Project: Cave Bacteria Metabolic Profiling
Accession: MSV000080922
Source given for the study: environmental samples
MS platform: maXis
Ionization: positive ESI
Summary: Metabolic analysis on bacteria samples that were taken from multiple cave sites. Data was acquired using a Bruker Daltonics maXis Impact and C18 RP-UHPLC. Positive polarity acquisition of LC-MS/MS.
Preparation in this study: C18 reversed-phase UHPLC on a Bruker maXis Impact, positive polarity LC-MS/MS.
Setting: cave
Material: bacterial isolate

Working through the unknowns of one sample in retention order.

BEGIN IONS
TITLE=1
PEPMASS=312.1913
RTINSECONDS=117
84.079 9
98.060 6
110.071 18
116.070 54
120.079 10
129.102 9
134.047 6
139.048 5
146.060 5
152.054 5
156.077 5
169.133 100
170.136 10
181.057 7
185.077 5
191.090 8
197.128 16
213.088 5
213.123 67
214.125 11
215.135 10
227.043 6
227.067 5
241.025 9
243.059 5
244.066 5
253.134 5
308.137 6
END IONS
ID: Tentatively Val-pro-pro, CC(C)C(N)C(=O)N1CCCC1C(=O)N1CCCC1C(=O)O or a related isomer (C15H25N3O4, [M+H]+). Class: Carboxylic acids and derivatives. Confidence 0.58.
Assigned peaks: 213.123: C10H17N2O3+ loss of C5H9NO | 213.088: C9H13N2O4+ loss of C6H13N | 197.128: C10H17N2O2+ | 169.133: C9H17N2O+ | 156.077: C6H10N3O2+ | 146.060: C9H8NO+ | 129.102: C6H13N2O+ | 116.070: C5H10NO2+ | 110.071: C5H8N3+ | 98.060: C5H8NO+ | 84.079: C5H10N+
Chance of each structure for C15H25N3O4 [M+H]+: Val-pro-pro, CC(C)C(N)C(=O)N1CCCC1C(=O)N1CCCC1C(=O)O (0.43) | Pro-Val-Pro, CC(C)C(NC(=O)C1CCCN1)C(=O)N1CCCC1C(=O)O (0.06) | other (0.51)

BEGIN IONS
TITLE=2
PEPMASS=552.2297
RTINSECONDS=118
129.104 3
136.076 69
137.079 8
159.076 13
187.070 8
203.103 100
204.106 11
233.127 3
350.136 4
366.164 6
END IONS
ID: Tentatively CC(NC(=O)C(N)CC(=O)O)C(=O)NC(Cc1ccc(O)cc1)C(=O)N1CCCC1C(=O)NC(CO)C(=O)O or a related isomer (C24H33N5O10, [M+H]+). Confidence 0.54.
Assigned peaks: 203.103: C8H15N2O4+ | 187.070: C7H11N2O4+ | 159.076: C6H11N2O3+ | 136.076: C8H10NO+
Chance of each structure for C24H33N5O10 [M+H]+: CC(NC(=O)C(N)CC(=O)O)C(=O)NC(Cc1ccc(O)cc1)C(=O)N1CCCC1C(=O)NC(CO)C(=O)O (0.54) | other (0.46)

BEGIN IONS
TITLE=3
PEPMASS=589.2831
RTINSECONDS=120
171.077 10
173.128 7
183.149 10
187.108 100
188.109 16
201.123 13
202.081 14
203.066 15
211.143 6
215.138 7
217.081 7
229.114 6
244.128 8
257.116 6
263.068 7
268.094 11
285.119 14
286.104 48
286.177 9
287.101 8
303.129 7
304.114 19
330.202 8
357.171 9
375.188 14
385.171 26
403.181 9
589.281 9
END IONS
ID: Ion formula probably C24H41N6O11+. Confidence 0.55.
Assigned peaks: 589.281: precursor | 286.177: C13H24N3O4+ | 268.094: C11H14N3O5+ | 229.114: C5H17N4O6+ | 201.123: C9H17N2O3+ | 187.108: C8H15N2O3+ | 183.149: C10H19N2O+ | 173.128: C8H17N2O2+ | 171.077: C7H11N2O3+

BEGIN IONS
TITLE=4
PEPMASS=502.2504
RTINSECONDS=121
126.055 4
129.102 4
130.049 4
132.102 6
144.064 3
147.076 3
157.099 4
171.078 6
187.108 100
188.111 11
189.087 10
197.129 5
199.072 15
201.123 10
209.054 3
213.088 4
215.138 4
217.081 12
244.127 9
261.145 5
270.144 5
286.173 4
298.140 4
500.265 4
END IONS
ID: Likely formula C21H35N5O9 ([M+H]+, ion C21H36N5O9+). This scan alone may not settle the call. Confidence 0.80.
Assigned peaks: 261.145: C11H21N2O5+ | 217.081: C8H13N2O5+ | 201.123: C9H17N2O3+ | 199.072: C8H11N2O4+ | 197.129: C10H17N2O2+ | 189.087: C7H13N2O4+ | 187.108: C8H15N2O3+ | 132.102: C6H14NO2+ | 130.049: C5H8NO3+ | 129.102: C6H13N2O+ | 126.055: C6H8NO2+

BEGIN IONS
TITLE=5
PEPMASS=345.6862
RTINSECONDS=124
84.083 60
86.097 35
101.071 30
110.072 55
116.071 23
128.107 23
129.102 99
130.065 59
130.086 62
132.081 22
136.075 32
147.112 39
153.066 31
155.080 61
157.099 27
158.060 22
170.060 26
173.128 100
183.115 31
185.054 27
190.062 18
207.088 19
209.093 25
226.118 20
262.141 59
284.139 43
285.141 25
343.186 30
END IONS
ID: Low-mass fragments fit 116.071 C5H10NO2+, 101.071 C4H9N2O+, 86.097 C5H12N+. Often a marker: 86.097 (leucine or isoleucine immonium); isomers are possible.

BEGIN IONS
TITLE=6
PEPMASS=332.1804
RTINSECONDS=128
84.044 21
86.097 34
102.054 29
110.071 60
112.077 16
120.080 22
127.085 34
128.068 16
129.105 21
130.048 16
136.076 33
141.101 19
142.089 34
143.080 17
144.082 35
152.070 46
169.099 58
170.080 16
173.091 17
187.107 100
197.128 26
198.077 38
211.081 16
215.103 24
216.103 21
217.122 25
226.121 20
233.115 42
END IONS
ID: Likely formula C14H25N3O6 ([M+H]+, ion C14H26N3O6+). This scan alone may not settle the call. Confidence 0.83.
Assigned peaks: 233.115: C9H17N2O5+ loss of C5H9NO | 226.121: C10H16N3O3+ | 216.103: C13H14NO2+ | 215.103: C9H15N2O4+ | 198.077: C9H12NO4+ | 197.128: C10H17N2O2+ | 187.107: C8H15N2O3+ | 173.091: C7H13N2O3+ | 170.080: C8H12NO3+ | 169.099: C13H13+ | 152.070: C8H10NO2+ | 144.082: C10H10N+ | 143.080: C6H11N2O2+ | 141.101: C7H13N2O+ | 136.076: C8H10NO+ | 127.085: C6H11N2O+ | 120.080: C8H10N+ | 110.071: C5H8N3+ | 102.054: C4H8NO2+ | 86.097: C5H12N+ | 84.044: C4H6NO+

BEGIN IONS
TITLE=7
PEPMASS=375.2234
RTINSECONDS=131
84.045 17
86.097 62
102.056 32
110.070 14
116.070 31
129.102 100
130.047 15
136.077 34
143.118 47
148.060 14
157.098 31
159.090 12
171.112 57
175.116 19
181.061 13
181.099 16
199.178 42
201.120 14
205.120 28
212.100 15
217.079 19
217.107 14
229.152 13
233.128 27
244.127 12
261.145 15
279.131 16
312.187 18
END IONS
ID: Likely formula C16H30N4O6 ([M+H]+, ion C16H31N4O6+). This scan alone may not settle the call. Confidence 0.72.
Assigned peaks: 279.131: C9H19N4O6+ loss of C7H12 | 261.145: C11H21N2O5+ | 244.127: C10H18N3O4+ | 233.128: C13H17N2O2+ | 229.152: C11H21N2O3+ | 217.107: C10H17O5+ | 205.120: C8H17N2O4+ | 181.099: C9H13N2O2+ | 181.061: C8H9N2O3+ | 171.112: C8H15N2O2+ | 159.090: C10H11N2+ | 157.098: C7H13N2O2+ | 148.060: C5H10NO4+ | 143.118: C7H15N2O+ | 136.077: C8H10NO+ | 129.102: C6H13N2O+ | 116.070: C5H10NO2+ | 110.070: C5H8N3+ | 102.056: C4H8NO2+ | 86.097: C5H12N+ | 84.045: C4H6NO+

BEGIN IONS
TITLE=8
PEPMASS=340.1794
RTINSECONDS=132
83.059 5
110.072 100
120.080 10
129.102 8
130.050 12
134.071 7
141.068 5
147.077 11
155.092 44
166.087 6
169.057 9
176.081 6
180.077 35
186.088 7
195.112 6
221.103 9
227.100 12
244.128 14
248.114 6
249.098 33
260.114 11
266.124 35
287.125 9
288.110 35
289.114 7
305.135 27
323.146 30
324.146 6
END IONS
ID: Likely metal adduct ion. Confidence 0.62.

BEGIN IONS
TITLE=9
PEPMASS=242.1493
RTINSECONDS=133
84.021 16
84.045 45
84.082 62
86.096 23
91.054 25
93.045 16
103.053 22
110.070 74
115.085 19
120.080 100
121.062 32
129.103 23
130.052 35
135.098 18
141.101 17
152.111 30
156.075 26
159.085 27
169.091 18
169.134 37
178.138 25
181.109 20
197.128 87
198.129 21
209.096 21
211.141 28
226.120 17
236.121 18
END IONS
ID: Likely formula C11H19N3O3 ([M+H]+, ion C11H20N3O3+). This scan alone may not settle the call. Confidence 0.73.
Assigned peaks: 226.120: C10H16N3O3+ loss of CH4 | 197.128: C10H17N2O2+ loss of CH3NO | 169.134: C9H17N2O+ loss of C2H3NO2 | 156.075: C6H10N3O2+ loss of C5H10O | 141.101: C7H13N2O+ | 129.103: C6H13N2O+ | 121.062: C3H9N2O3+ | 120.080: C8H10N+ | 115.085: C5H11N2O+ | 110.070: C5H8N3+ | 103.053: C8H7+ | 93.045: C5H5N2+ | 91.054: C7H7+ | 86.096: C5H12N+ | 84.082: C5H10N+ | 84.045: C4H6NO+
Chance of each structure for C11H19N3O3 [M+H]+: CC(C)CC1NC(=O)C(CCC(N)=O)NC1=O (0.30) | other (0.70)

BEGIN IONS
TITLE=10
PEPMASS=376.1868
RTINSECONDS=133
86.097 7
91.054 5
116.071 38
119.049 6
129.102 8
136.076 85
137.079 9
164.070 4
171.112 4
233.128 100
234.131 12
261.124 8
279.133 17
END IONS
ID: Tentatively Pro-Tyr-Pro, O=C(NC(Cc1ccc(O)cc1)C(=O)N1CCCC1C(=O)O)C1CCCN1 or a related isomer (C19H25N3O5, [M+H]+). Confidence 0.63.
Assigned peaks: 279.133: C14H19N2O4+ loss of C5H7NO | 261.124: C14H17N2O3+ | 233.128: C13H17N2O2+ | 136.076: C8H10NO+ | 129.102: C6H13N2O+ | 119.049: C8H7O+ | 116.071: C5H10NO2+ | 91.054: C7H7+ | 86.097: C5H12N+
Chance of each structure for C19H25N3O5 [M+H]+: Pro-Tyr-Pro, O=C(NC(Cc1ccc(O)cc1)C(=O)N1CCCC1C(=O)O)C1CCCN1 (0.63) | Tyr-Pro-Pro, NC(Cc1ccc(O)cc1)C(=O)N1CCCC1C(=O)N1CCCC1C(=O)O (0.08) | other (0.29)

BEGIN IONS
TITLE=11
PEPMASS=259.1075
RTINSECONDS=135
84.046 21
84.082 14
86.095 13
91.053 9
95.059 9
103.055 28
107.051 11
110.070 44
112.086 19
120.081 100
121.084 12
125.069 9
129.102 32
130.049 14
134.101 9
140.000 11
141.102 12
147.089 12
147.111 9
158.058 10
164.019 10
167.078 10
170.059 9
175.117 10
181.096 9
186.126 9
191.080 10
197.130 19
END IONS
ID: Low-mass fragments fit 147.111 C6H15N2O2+, 86.095 C5H12N+, 84.082 C5H10N+, 84.046 C4H6NO+. Often a marker: 84.046 (glutamate or glutamine fragment); isomers are possible.

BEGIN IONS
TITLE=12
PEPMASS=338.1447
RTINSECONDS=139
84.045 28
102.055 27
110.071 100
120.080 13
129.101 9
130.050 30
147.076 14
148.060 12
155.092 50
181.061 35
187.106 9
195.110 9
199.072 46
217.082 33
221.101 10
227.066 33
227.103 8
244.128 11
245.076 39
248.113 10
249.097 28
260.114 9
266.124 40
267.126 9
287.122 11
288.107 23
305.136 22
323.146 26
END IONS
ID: Low-mass fragments fit 102.055 C4H8NO2+.

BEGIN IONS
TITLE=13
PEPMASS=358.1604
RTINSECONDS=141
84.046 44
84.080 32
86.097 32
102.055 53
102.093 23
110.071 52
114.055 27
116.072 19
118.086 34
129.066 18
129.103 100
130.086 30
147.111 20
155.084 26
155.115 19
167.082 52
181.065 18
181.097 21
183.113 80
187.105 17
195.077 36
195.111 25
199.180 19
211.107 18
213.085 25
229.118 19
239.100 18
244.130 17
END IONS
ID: Likely formula C15H25N3O8 ([M+H-H2O]+, ion C15H24N3O7+). This scan alone may not settle the call. Confidence 0.72.
Assigned peaks: 244.130: C10H18N3O4+ | 229.118: C10H17N2O4+ | 213.085: C9H13N2O4+ | 211.107: C10H15N2O3+ | 195.077: C9H11N2O3+ | 183.113: C9H15N2O2+ | 181.097: C9H13N2O2+ | 181.065: C13H9O+ | 167.082: C8H11N2O2+ | 147.111: C6H15N2O2+ | 130.086: C6H12NO2+ | 129.103: C6H13N2O+ | 129.066: C5H9N2O2+ | 118.086: C5H12NO2+ | 116.072: C5H10NO2+ | 114.055: C5H8NO2+ | 110.071: C5H8N3+ | 102.093: C5H12NO+ | 102.055: C4H8NO2+ | 86.097: C5H12N+ | 84.080: C5H10N+ | 84.046: C4H6NO+

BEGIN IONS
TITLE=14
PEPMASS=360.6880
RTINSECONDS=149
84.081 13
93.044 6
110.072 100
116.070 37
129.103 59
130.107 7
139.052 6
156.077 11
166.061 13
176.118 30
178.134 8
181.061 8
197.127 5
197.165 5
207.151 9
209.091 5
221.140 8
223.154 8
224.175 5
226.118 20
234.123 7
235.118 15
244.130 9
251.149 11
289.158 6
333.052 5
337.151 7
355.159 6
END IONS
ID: Low-mass fragments fit 116.070 C5H10NO2+, 84.081 C5H10N+.

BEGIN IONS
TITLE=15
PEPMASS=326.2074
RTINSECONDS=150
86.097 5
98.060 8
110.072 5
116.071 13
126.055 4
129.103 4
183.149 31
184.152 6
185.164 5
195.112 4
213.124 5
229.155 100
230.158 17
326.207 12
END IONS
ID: Tentatively Pro-Pro-Ile, CCC(C)C(NC(=O)C1CCCN1C(=O)C1CCCN1)C(=O)O or a related isomer (C16H27N3O4, [M+H]+). Confidence 0.51.
Assigned peaks: 326.207: precursor | 229.155: C11H21N2O3+ loss of C5H7NO | 213.124: C10H17N2O3+ | 195.112: C10H15N2O2+ | 185.164: C10H21N2O+ | 183.149: C10H19N2O+ | 116.071: C5H10NO2+ | 110.072: C5H8N3+ | 98.060: C5H8NO+ | 86.097: C5H12N+
Chance of each structure for C16H27N3O4 [M+H]+: Pro-Ile-Pro, CCC(C)C(NC(=O)C1CCCN1)C(=O)N1CCCC1C(=O)O (0.20) | Pro-Pro-Ile, CCC(C)C(NC(=O)C1CCCN1C(=O)C1CCCN1)C(=O)O (0.11) | Pro-Leu-Pro, CC(C)CC(NC(=O)C1CCCN1)C(=O)N1CCCC1C(=O)O (0.08) | Pro-Pro-Leu, CC(C)CC(NC(=O)C1CCCN1C(=O)C1CCCN1)C(=O)O (0.05) | other (0.56)

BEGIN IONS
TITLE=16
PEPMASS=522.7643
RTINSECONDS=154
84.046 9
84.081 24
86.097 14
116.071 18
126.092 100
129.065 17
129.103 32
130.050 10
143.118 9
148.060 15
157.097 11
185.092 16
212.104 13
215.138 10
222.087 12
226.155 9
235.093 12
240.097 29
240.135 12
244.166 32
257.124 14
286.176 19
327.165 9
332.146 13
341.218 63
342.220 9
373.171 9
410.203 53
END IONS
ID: Low-mass fragments fit 116.071 C5H10NO2+, 86.097 C5H12N+, 84.081 C5H10N+, 84.046 C4H6NO+. Often a marker: 84.081 (lysine or pipecolate immonium); isomers are possible.

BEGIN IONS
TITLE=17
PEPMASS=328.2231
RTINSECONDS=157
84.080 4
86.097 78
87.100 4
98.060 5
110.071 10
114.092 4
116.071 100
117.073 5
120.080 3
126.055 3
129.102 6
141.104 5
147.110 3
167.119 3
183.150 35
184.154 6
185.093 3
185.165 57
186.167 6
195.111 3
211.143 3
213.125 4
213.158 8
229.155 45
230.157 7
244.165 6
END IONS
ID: Tentatively Leu-Val-Pro, CC(C)CC(N)C(=O)NC(C(=O)N1CCCC1C(=O)O)C(C)C or a related isomer (C16H29N3O4, [M+H]+). Class: Carboxylic acids and derivatives. Confidence 0.51.
Assigned peaks: 244.165: C11H22N3O3+ loss of C5H8O | 229.155: C11H21N2O3+ loss of C5H9NO | 213.158: C11H21N2O2+ | 185.165: C10H21N2O+ | 183.150: C10H19N2O+ | 141.104: C7H13N2O+ | 129.102: C6H13N2O+ | 116.071: C5H10NO2+ | 110.071: C5H8N3+ | 98.060: C5H8NO+ | 86.097: C5H12N+
Chance of each structure for C16H29N3O4 [M+H]+: Ile-Val-Pro, CCC(C)C(N)C(=O)NC(C(=O)N1CCCC1C(=O)O)C(C)C (0.10) | Val-Ile-Pro, CCC(C)C(NC(=O)C(N)C(C)C)C(=O)N1CCCC1C(=O)O (0.08) | Leu-Val-Pro, CC(C)CC(N)C(=O)NC(C(=O)N1CCCC1C(=O)O)C(C)C (0.06) | Val-Leu-Pro, CC(C)CC(NC(=O)C(N)C(C)C)C(=O)N1CCCC1C(=O)O (0.04) | other (0.72)

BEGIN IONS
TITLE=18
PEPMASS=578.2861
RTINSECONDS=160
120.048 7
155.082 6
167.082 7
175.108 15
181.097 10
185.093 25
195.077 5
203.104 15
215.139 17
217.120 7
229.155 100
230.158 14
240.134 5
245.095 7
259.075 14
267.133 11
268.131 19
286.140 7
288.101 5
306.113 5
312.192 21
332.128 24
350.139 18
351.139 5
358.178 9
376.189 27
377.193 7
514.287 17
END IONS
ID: Likely formula C24H43N5O9S ([M+H]+, ion C24H44N5O9S+). Confidence 0.85.
Assigned peaks: 350.139: C13H24N3O6S+ | 240.134: C11H18N3O3+ | 229.155: C11H21N2O3+ | 215.139: C10H19N2O3+ | 203.104: C8H15N2O4+ | 195.077: C9H11N2O3+ | 185.093: C8H13N2O3+ | 181.097: C9H13N2O2+ | 175.108: C7H15N2O3+ | 167.082: C8H11N2O2+ | 155.082: C7H11N2O2+ | 120.048: C4H10NOS+

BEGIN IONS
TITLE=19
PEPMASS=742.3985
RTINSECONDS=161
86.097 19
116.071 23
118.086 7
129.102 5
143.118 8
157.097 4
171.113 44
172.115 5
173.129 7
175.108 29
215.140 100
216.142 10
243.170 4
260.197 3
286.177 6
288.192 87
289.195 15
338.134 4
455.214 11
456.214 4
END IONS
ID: Low-mass fragments fit 118.086 C5H12NO2+, 116.071 C5H10NO2+, 86.097 C5H12N+. Often a marker: 86.097 (leucine or isoleucine immonium); isomers are possible.
